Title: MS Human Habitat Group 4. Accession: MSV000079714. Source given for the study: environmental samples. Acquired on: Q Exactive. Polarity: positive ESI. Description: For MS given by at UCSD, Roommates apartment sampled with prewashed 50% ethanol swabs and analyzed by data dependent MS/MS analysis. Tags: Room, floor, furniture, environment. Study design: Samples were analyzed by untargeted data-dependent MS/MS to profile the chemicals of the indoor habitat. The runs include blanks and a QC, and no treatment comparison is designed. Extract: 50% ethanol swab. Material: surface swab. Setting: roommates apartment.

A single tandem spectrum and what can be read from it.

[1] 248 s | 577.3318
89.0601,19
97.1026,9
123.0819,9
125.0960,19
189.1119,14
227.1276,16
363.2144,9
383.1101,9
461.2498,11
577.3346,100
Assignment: Best ion formula, uncertain: C30H50NaO9+. This spectrum alone may not be enough to confirm it.
